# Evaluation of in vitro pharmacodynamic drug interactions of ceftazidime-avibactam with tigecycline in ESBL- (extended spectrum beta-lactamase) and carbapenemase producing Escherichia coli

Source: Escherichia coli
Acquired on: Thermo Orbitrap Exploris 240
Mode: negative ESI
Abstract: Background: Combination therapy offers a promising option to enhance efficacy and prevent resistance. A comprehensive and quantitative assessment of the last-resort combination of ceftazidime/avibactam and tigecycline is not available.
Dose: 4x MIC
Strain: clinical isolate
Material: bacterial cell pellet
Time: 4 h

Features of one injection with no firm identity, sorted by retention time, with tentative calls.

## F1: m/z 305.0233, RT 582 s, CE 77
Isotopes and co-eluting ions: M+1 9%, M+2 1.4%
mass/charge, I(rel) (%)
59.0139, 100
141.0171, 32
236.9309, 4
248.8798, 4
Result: Reads as salt cluster ion (C8H12O8Na3-). This scan alone may not settle the call. Estimated probability 0.95.

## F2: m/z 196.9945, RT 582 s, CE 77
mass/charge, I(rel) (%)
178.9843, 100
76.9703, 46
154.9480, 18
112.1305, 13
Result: Likely inorganic or metal-containing ion. This scan alone may not settle the call. Estimated probability 0.78.

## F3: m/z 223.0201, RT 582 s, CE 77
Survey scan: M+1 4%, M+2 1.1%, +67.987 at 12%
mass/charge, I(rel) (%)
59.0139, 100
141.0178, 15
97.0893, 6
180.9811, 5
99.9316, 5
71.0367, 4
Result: Reads as salt cluster ion (C6H9O6Na2-). Estimated probability 0.97.

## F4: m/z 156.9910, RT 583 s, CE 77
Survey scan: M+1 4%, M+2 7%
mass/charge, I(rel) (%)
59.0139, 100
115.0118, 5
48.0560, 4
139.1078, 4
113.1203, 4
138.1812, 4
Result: Mass differences fit H3PO4 to 59.0139.

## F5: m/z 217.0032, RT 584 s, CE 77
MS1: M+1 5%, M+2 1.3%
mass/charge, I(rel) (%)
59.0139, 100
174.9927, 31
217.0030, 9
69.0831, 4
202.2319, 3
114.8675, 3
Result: Mass differences fit C2H2O to 174.9927.

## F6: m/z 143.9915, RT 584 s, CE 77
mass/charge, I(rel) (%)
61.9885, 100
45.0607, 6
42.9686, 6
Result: Reads as salt cluster ion (C2H3NO5Na-). This scan alone may not settle the call. Estimated probability 0.95.

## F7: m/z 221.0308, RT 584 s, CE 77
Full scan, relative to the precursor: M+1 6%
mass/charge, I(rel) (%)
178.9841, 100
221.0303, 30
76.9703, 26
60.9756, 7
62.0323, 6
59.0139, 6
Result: Likely inorganic or metal-containing ion. Estimated probability 0.80.

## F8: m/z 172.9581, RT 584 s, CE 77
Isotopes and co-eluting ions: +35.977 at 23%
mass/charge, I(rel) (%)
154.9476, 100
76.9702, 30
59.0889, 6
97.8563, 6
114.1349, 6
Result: Likely inorganic or metal-containing ion. Estimated probability 0.65.

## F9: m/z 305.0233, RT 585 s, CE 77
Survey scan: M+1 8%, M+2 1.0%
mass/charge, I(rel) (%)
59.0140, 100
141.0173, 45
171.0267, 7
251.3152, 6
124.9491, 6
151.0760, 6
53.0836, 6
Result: Reads as salt cluster ion (C8H12O8Na3-). This scan alone may not settle the call. Estimated probability 0.95.

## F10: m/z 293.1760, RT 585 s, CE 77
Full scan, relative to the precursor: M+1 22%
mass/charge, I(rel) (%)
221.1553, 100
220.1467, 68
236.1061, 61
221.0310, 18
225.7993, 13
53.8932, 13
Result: Candidate ion formulas, none certain: C17H25O4-, score 0.89.

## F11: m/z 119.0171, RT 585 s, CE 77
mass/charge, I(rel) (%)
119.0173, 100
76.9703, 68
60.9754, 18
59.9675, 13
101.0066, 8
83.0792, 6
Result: Ion formula probably C4H7O2S-. Estimated probability 0.51.

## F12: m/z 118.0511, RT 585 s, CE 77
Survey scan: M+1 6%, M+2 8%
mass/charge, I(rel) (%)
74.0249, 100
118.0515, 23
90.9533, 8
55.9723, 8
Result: C4H8NO3-; most likely C4H9NO3 as [M-H]-. No structure assigned. This scan alone may not settle the call. Estimated probability 0.91.
Chance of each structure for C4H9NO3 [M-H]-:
- threonine, CC(O)C(N)C(=O)O (32%)
- O-methylserine, COCC(N)C(=O)O (12%)
- not listed (56%)

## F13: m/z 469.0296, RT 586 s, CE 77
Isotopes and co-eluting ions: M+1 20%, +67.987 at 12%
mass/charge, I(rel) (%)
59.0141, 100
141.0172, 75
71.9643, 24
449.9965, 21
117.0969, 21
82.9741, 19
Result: Reads as salt cluster ion (C12H18O12Na5-). This scan alone may not settle the call. Estimated probability 0.90.

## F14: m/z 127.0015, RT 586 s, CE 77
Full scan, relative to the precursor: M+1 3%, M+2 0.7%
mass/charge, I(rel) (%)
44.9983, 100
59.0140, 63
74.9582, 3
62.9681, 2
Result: Reads as salt cluster ion (C3H4O4Na-). This scan alone may not settle the call. Estimated probability 0.95.

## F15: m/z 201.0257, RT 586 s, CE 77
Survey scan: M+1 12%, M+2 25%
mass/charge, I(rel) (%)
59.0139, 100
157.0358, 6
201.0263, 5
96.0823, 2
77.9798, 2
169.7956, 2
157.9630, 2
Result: Candidate ion formulas, none certain: C5H13O4S2-, score 0.11.

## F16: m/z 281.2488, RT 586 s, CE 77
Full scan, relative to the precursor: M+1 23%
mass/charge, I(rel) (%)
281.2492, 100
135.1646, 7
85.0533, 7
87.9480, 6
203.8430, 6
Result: Ion formula C18H33O2-; adduct and structure open.

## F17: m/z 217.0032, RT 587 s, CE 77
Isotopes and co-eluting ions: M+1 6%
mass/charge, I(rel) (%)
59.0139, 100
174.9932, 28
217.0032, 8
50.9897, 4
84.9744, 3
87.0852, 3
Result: Candidate ion formulas, none certain: C4H11O6P2-, score 0.18. Mass differences fit C2H2O to 174.9932.

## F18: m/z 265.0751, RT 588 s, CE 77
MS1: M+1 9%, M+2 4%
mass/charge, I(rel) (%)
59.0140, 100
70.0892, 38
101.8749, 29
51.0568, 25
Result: Ion formula probably C10H17O6S-. This scan alone may not settle the call. Estimated probability 0.87.

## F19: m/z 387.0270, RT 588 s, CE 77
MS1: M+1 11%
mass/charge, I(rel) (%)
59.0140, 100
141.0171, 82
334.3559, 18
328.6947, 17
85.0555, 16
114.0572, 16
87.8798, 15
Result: Reads as salt cluster ion (C10H15O10Na4-). This scan alone may not settle the call. Estimated probability 0.85.

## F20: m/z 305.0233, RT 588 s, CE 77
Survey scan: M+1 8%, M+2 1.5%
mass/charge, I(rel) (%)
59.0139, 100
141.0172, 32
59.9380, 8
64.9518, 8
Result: Reads as salt cluster ion (C8H12O8Na3-). Estimated probability 0.97.

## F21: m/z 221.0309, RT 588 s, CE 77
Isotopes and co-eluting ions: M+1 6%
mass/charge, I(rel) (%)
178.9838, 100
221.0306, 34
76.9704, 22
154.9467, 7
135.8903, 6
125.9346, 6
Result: Likely inorganic or metal-containing ion. Estimated probability 0.80.

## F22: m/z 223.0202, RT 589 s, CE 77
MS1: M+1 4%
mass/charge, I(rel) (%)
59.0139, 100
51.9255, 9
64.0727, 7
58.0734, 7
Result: Reads as salt cluster ion (C6H9O6Na2-). This scan alone may not settle the call. Estimated probability 0.95.

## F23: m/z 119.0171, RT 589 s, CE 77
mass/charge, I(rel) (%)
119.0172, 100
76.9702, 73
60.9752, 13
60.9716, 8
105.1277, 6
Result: Ion formula probably C4H7O2S-. This scan alone may not settle the call. Estimated probability 0.88. The spectrum may be mixed.
Chance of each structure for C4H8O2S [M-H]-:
- Allyl methyl sulfone, C=CCS(C)(=O)=O (11%)
- not listed (89%)

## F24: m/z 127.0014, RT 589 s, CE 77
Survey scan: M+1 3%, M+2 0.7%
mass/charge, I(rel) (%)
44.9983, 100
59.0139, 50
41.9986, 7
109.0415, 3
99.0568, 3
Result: Reads as salt cluster ion (C3H4O4Na-). Estimated probability 0.97.

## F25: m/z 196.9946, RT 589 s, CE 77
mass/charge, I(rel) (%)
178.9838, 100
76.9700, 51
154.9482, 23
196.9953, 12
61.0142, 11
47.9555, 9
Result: Likely inorganic or metal-containing ion. This scan alone may not settle the call. Estimated probability 0.78.
